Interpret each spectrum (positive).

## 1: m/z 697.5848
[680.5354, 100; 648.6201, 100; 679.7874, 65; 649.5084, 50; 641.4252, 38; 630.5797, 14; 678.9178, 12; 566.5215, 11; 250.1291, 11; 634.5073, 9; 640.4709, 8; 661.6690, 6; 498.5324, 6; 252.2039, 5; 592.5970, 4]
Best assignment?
Reads as inorganic or metal-containing ion. A better scan would help confirm this. Confidence 0.78. It comes off at 16.1 min.

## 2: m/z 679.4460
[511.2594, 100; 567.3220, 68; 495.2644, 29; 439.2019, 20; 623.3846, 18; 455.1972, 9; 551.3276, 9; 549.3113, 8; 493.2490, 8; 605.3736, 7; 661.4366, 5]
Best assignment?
Ion formula probably C42H64O5P+. Confidence 0.53. It comes off at 16.1 min.
Assigned peaks: 661.4366 = C42H62O4P+ (loss of H2O) | 623.3846 = C38H56O5P+ (loss of C4H8) | 605.3736 = C38H54O4P+ (loss of C4H10O) | 567.3220 = C34H48O5P+ | 551.3276 = C34H48O4P+ | 549.3113 = C34H46O4P+ | 511.2594 = C30H40O5P+ | 495.2644 = C30H40O4P+ | 493.2490 = C30H38O4P+ | 455.1972 = C26H32O5P+ | 439.2019 = C26H32O4P+
Ranked candidates for C42H63O5P [M+H]+: CC(C)(C)c1ccc(OP(=O)(Oc2ccc(C(C)(C)C)cc2C(C)(C)C)Oc2ccc(C(C)(C)CO)cc2C(C)(C)C)c(C(C)(C)C)c1 (in silico), p=0.14 | something else, p=0.86

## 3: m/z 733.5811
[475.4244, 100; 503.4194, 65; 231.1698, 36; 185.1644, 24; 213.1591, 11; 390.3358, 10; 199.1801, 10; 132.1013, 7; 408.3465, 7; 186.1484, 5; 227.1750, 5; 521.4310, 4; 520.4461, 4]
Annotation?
Small ions: 132.1013 C6H14NO2+. Candidate ion formulas, none certain: C40H82N2O7P+ 0.49; C42H77N4O6+ 0.11. It comes off at 16.1 min.

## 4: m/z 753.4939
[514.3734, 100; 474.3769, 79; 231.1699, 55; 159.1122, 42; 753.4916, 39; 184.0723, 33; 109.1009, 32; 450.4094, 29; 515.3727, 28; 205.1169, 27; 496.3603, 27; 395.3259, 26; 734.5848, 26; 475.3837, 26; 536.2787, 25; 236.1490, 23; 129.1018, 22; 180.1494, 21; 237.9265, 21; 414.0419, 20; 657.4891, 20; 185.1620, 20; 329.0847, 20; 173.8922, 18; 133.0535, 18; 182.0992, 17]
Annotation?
Small ions: 159.1122 C7H15N2O2+, 129.1018 C6H13N2O+, 109.1009 C8H13+. It comes off at 16.1 min.

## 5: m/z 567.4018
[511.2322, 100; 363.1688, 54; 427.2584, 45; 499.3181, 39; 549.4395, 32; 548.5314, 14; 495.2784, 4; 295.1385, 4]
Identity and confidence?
Ion formula probably C36H55O5+. A better scan would help confirm this. Much of the strong signal is not assigned to this ion. It comes off at 16.1 min.

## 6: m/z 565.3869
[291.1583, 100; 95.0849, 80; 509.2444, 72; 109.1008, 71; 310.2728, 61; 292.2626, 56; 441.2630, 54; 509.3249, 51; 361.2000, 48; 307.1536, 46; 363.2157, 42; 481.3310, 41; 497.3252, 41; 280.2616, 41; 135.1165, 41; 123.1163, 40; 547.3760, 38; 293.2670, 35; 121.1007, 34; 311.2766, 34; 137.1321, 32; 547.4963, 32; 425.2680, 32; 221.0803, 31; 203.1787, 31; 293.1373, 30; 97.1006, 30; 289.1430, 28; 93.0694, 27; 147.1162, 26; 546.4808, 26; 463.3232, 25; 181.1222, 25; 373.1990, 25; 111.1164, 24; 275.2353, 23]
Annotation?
Likely formula C36H52O5 ([M+H]+, ion C36H53O5+). Confidence 0.77. It comes off at 16.2 min.
Assigned peaks: 547.3760 = C36H51O4+ (loss of H2O) | 509.3249 = C32H45O5+ (loss of C4H8) | 497.3252 = C31H45O5+ (loss of C5H8) | 481.3310 = C31H45O4+ (loss of C5H8O) | 441.2630 = C27H37O5+ | 425.2680 = C27H37O4+ | 373.1990 = C22H29O5+ | 363.2157 = C21H31O5+ | 361.2000 = C21H29O5+ | 307.1536 = C17H23O5+ | 293.1373 = C16H21O5+ | 291.1583 = C17H23O4+ | 289.1430 = C17H21O4+ | 275.2353 = C19H31O+ | 221.0803 = C12H13O4+ | 203.1787 = C15H23+ | 181.1222 = C11H17O2+ | 147.1162 = C11H15+ | 137.1321 = C10H17+ | 135.1165 = C10H15+ | 123.1163 = C9H15+ | 121.1007 = C9H13+ | 111.1164 = C8H15+ | 109.1008 = C8H13+ | 97.1006 = C7H13+ | 95.0849 = C7H11+ | 93.0694 = C7H9+

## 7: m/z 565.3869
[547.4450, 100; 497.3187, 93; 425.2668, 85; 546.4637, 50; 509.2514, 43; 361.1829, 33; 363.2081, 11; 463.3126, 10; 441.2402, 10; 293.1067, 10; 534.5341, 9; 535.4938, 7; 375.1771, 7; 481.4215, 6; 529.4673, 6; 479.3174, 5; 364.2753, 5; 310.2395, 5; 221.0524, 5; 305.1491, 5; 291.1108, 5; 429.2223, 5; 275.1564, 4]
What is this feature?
Ion formula probably C36H53O5+. A better scan would help confirm this. Much of the strong signal is not assigned to this ion. It comes off at 16.2 min.

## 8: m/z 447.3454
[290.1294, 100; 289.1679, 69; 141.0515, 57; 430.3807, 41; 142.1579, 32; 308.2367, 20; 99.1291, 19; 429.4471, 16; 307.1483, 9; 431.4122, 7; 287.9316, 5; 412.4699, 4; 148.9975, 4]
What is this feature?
Ion formula probably C28H47O4+. A better scan would help confirm this. Much of the strong signal is not assigned to this ion. It comes off at 16.2 min.

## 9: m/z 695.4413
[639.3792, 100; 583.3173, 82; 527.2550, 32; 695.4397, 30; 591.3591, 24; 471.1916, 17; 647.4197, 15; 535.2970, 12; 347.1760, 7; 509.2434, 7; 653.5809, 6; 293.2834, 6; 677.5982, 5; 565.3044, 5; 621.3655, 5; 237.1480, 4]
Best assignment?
Losses from the precursor: C4H8 to 639.3792. Candidate ion formulas, none certain: C42H64O6P+ 0.18. It comes off at 16.2 min.

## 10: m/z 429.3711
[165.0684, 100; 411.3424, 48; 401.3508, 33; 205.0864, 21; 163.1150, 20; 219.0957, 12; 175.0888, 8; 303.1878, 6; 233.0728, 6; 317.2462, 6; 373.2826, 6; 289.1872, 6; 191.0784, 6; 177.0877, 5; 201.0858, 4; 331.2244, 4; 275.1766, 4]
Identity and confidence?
Ion formula probably C29H49O2+. Much of the strong signal is not assigned to this ion. It comes off at 16.3 min.

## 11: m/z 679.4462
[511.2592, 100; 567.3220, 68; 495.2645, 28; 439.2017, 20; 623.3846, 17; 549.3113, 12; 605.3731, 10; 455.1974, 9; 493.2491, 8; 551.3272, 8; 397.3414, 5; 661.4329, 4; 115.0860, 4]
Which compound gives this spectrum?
Ion formula probably C42H64O5P+. Confidence 0.53. It comes off at 16.3 min.
Assigned peaks: 661.4329 = C42H62O4P+ (loss of H2O) | 623.3846 = C38H56O5P+ (loss of C4H8) | 605.3731 = C38H54O4P+ (loss of C4H10O) | 567.3220 = C34H48O5P+ | 551.3272 = C34H48O4P+ | 549.3113 = C34H46O4P+ | 511.2592 = C30H40O5P+ | 495.2645 = C30H40O4P+ | 493.2491 = C30H38O4P+ | 455.1974 = C26H32O5P+ | 439.2017 = C26H32O4P+
Ranked candidates for C42H63O5P [M+H]+: CC(C)(C)c1ccc(OP(=O)(Oc2ccc(C(C)(C)C)cc2C(C)(C)C)Oc2ccc(C(C)(C)CO)cc2C(C)(C)C)c(C(C)(C)C)c1 (in silico), p=0.14 | something else, p=0.86

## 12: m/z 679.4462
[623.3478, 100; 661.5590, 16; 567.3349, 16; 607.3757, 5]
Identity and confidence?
Ion formula probably C42H64O5P+. A better scan would help confirm this. Much of the strong signal is not assigned to this ion. It comes off at 16.3 min.

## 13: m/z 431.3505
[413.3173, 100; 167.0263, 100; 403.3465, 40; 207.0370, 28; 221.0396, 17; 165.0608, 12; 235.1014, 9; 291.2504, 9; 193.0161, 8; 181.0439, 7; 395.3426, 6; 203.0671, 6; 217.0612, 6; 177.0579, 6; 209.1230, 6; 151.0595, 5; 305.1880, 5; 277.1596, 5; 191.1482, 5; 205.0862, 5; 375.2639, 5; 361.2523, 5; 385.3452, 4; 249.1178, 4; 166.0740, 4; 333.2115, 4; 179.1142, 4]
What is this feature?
Ion formula probably C28H47O3+. A better scan would help confirm this. Much of the strong signal is not assigned to this ion. It comes off at 16.3 min.

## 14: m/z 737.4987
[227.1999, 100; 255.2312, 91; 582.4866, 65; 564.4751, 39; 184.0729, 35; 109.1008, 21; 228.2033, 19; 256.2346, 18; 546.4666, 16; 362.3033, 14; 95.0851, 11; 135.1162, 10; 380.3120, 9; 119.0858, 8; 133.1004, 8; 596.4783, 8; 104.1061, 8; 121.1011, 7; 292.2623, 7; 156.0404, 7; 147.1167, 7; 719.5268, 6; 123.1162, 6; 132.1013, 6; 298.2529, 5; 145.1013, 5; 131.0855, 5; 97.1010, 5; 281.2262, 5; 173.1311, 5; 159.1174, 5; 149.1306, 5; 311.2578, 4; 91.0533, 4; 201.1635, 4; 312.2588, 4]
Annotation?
Small ions: 147.1167 C11H15+, 145.1013 C11H13+, 135.1162 C10H15+, 133.1004 C10H13+, 132.1013 C6H14NO2+, 131.0855 C10H11+, 123.1162 C9H15+, 121.1011 C9H13+, 119.0858 C9H11+, 109.1008 C8H13+, 104.1061 C5H14NO+, 95.0851 C7H11+. It comes off at 16.3 min.

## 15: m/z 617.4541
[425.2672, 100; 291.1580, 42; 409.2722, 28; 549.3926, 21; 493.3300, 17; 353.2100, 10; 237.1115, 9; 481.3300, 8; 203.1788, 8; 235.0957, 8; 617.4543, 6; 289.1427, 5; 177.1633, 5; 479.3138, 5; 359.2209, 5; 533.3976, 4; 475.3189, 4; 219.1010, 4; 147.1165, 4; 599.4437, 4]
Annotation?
Losses from the precursor: C5H8 to 549.3926. Candidate ion formulas, none certain: C41H61O4+ 0.87. If right, neutral C41H60O4, [M+H]+. If C41H61O4+: assigned ions: 599.4437 C41H59O3+, 549.3926 C36H53O4+, 533.3976 C36H53O3+, 493.3300 C32H45O4+, 481.3300 C31H45O4+, 479.3138 C31H43O4+, 475.3189 C32H43O3+, 425.2672 C27H37O4+, 409.2722 C27H37O3+, 359.2209 C22H31O4+, 353.2100 C23H29O3+, 291.1580 C17H23O4+, 289.1427 C17H21O4+, 237.1115 C13H17O4+, 235.0957 C13H15O4+, 219.1010 C13H15O3+, 203.1788 C15H23+, 177.1633 C13H21+, 147.1165 C11H15+. It comes off at 16.3 min.

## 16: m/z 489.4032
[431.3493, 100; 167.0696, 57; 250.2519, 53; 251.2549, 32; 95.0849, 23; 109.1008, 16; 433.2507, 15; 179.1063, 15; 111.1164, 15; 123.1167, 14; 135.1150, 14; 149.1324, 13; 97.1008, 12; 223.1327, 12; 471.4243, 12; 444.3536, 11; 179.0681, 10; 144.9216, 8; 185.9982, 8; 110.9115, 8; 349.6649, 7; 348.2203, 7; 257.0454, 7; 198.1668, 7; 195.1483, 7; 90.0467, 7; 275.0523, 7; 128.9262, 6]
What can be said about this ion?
Ion formula probably C30H53N2O3+. A better scan would help confirm this. Confidence 0.75. It comes off at 16.3 min.
Assigned peaks: 431.3493 = C28H47O3+ (loss of C2H6N2) | 250.2519 = C17H32N+ | 223.1327 = C13H19O3+ | 195.1483 = C11H19N2O+ | 179.1063 = C11H15O2+ | 167.0696 = C9H11O3+ | 149.1324 = C11H17+ | 123.1167 = C9H15+ | 111.1164 = C8H15+ | 109.1008 = C8H13+ | 97.1008 = C7H13+ | 95.0849 = C7H11+

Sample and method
Source given for the study: soil microbial community
Mass spectrometer: LTQ Orbitrap Velos Pro
This injection: treatment: rewetting with water to 19% gravimetric water; method: LC-MS/MS positive mode, reversed-phase lipidomics; material: arid grassland soil; time: 10 min after wet-up
Study: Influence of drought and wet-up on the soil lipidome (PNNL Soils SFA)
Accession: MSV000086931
